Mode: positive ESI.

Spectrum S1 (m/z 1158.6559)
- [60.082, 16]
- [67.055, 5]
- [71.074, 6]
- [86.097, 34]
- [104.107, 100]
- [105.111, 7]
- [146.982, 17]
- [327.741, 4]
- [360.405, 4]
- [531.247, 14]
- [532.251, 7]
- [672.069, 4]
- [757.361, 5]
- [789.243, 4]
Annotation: Ion formula probably C60H100N2NaO14P2+. What was isolated is the M+1 isotope of that ion. It comes off at 605 s.

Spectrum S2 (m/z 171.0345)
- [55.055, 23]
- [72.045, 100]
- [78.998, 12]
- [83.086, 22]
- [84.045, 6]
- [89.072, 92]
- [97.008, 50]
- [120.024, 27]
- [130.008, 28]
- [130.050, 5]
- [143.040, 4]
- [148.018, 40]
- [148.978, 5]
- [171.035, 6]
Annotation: Unassigned. It comes off at 598 s.

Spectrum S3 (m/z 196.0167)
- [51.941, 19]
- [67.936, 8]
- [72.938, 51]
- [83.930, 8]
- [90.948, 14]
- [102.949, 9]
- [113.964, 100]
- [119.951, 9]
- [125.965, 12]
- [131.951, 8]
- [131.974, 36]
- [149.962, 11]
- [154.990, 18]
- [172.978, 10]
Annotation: Reads as inorganic or metal-containing ion. It comes off at 596 s.

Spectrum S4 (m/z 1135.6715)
- [56.050, 4] (C3H6N+)
- [60.082, 35] (C3H10N+)
- [71.074, 10]
- [86.097, 68] (C5H12N+)
- [104.107, 100] (C5H14NO+)
- [125.000, 25] (C2H6O4P+)
- [184.073, 83] (C5H15NO4P+)
Annotation: Ion formula probably C60H101N2O14P2+. It comes off at 603 s.

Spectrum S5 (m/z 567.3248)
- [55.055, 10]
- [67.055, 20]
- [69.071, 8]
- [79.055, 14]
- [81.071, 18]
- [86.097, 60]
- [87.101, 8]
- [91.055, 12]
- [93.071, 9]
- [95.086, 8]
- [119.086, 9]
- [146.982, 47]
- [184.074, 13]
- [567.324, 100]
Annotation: Not annotated. It comes off at 595 s.

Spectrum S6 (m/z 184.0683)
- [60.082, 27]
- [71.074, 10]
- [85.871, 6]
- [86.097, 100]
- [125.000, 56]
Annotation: No annotation. It comes off at 594 s.

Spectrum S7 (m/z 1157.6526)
- [60.082, 13] (C3H10N+)
- [67.055, 5] (C5H7+)
- [71.074, 9]
- [79.055, 5] (C6H7+)
- [86.097, 33] (C5H12N+)
- [104.108, 100] (C5H14NO+)
- [146.982, 15] (C2H5NaO4P+)
- [531.248, 26]
Annotation: Ion formula probably C60H100N2NaO14P2+. It comes off at 604 s.

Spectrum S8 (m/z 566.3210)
- [55.055, 10] (C4H7+)
- [67.055, 29] (C5H7+)
- [69.071, 8] (C5H9+)
- [71.074, 12]
- [79.055, 18] (C6H7+)
- [81.071, 18] (C6H9+)
- [86.097, 52] (C5H12N+)
- [91.055, 19] (C7H7+)
- [93.070, 14] (C7H9+)
- [95.086, 11] (C7H11+)
- [105.070, 12] (C8H9+)
- [119.086, 11] (C9H11+)
- [146.982, 63] (C2H5NaO4P+)
- [566.322, 100] (C28H50NNaO7P+ precursor)
Annotation: A weak lead: LPC 20:4, C28H50NO7P, [M+Na]+. It comes off at 593 s.

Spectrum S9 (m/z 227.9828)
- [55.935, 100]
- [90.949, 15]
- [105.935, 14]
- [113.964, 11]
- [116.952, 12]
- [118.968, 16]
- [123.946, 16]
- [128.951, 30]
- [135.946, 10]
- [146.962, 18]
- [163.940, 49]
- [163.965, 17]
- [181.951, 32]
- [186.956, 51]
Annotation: Reads as inorganic or metal-containing ion. It comes off at 598 s.

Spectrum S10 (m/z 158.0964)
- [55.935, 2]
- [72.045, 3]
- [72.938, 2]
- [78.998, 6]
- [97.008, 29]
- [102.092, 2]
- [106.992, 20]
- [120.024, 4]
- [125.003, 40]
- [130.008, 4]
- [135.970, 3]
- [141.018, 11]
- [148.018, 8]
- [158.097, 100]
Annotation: Not annotated. It comes off at 592 s.

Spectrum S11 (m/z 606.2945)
- [60.082, 10] (C3H10N+)
- [71.074, 8]
- [86.097, 33] (C5H12N+)
- [104.107, 100] (C5H14NO+)
- [146.980, 5]
- [184.072, 5]
- [606.295, 54] (C30H50KNO7P+ precursor)
Annotation: Ion formula probably C30H50KNO7P+. Another ion of the same compound would help confirm this. It comes off at 604 s.

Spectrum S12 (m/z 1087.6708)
- [60.082, 27] (C3H10N+)
- [71.074, 10]
- [86.097, 65] (C5H12N+)
- [104.107, 100] (C5H14NO+)
- [125.000, 26] (C2H6O4P+)
- [184.073, 95] (C5H15NO4P+)
Annotation: A weak lead: LPC 20:4, C28H50NO7P, [2M+H]+. Another ion of the same compound would help confirm this. It comes off at 605 s.

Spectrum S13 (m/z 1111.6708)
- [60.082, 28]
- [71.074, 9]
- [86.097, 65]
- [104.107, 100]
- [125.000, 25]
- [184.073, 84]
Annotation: Unknown. It comes off at 605 s.

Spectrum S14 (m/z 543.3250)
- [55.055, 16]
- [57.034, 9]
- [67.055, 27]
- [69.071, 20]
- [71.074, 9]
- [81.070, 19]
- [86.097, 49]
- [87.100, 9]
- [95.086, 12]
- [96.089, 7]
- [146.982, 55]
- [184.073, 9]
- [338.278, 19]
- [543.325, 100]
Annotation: A weak lead: LPC 18:2, C26H50NO7P, [M+Na]+. What was isolated is the M+1 isotope of that ion. It comes off at 597 s.

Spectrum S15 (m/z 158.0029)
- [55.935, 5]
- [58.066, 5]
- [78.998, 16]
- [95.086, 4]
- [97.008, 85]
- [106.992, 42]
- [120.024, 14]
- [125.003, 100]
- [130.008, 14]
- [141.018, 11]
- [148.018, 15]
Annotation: Neutral losses: CO to 130.008. It comes off at 599 s.

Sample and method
Organism or sample type: Mus musculus
Mass spectrometer: Q Exactive
Preparation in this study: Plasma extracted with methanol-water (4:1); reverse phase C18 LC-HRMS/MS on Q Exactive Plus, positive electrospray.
Method: C18 positive, Q Exactive Plus
Extract: methanol-water (4:1)
Material: blood plasma
Strain: C57Bl/6j
Health: healthy
Treatment: control diet
Study: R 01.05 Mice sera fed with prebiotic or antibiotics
